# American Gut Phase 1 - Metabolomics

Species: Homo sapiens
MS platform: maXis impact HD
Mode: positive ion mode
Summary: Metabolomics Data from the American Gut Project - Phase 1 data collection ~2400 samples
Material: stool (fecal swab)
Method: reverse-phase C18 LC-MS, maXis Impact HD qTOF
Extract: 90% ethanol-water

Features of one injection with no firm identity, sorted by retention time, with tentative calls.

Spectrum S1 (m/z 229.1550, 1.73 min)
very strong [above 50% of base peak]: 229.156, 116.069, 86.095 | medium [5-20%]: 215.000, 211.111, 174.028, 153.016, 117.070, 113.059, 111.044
Low-mass fragments fit 116.069 C5H10NO2+, 113.059 C6H9O2+, 111.044 C6H7O2+.

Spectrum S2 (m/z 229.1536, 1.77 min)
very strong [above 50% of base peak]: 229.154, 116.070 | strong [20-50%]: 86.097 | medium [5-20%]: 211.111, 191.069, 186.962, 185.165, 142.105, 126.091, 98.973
Ion C11H21N2O3+, likely [M+H]+ of C11H20N2O3; structure open. Likely class: Carboxylic acids and derivatives. This scan alone may not settle the call.
Possible structures for C11H20N2O3 [M+H]+ (probability): H-Ile-Pro-OH, CCC(C)C(N)C(=O)N1CCCC1C(=O)O (0.19) | Leucylproline, CC(C)CC(N)C(=O)N1CCCC1C(=O)O (0.08) | other (0.73)
Peak assignments: 116.070: C5H10NO2+ (C6H11NO lost) | 126.091: C7H12NO+ (C4H9NO2 lost) | 229.154: precursor

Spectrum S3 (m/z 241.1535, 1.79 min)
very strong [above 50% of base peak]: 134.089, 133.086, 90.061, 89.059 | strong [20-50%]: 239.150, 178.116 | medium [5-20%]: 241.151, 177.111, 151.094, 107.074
Ion formula probably C12H21N2O3+. This scan alone may not settle the call.

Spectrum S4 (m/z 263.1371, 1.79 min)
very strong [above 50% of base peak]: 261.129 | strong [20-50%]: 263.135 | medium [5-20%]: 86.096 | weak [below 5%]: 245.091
Ion formula probably C12H20N2NaO3+. Another ion of the same compound would help confirm this.

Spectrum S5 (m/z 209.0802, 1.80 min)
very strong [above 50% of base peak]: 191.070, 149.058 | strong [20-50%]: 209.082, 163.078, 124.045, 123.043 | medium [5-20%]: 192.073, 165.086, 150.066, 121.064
Ion C11H13O4+, likely [M+H]+ of C11H12O4; structure open. This scan alone may not settle the call.
Possible structures for C11H12O4 [M+H]+ (probability): 5-(3,4-Dihydroxybenzyl)-4,5-dihydrofuran-2(3H)-one, O=C1CCC(Cc2ccc(O)c(O)c2)O1 (0.04) | 5-[(2,3-dihydroxyphenyl)methyl]oxolan-2-one, O=C1CCC(Cc2cccc(O)c2O)O1 (0.03) | 2-(6-hydroxy-2-methyl-3H-1-benzofuran-2-yl)acetic acid, CC1(CC(=O)O)Cc2ccc(O)cc2O1 (0.03) | other (0.90)
Peak assignments: 121.064: C8H9O+ (C3H4O3 lost) | 123.043: C7H7O2+ (C4H6O2 lost) | 149.058: C9H9O2+ (C2H4O2 lost) | 191.070: C11H11O3+ (H2O lost) | 209.082: precursor

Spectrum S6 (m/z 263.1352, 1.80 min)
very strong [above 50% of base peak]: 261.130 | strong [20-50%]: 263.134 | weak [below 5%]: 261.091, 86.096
Ion formula probably C12H20N2NaO3+. Another ion of the same compound would help confirm this.

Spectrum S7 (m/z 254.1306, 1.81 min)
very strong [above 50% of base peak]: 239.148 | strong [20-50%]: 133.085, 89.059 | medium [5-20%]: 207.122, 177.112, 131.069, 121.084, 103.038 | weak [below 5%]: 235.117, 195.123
Unknown.

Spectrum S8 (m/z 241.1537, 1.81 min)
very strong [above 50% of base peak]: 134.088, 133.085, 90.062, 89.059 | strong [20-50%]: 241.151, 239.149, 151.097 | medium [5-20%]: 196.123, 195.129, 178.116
Ion formula probably C12H21N2O3+. This scan alone may not settle the call.
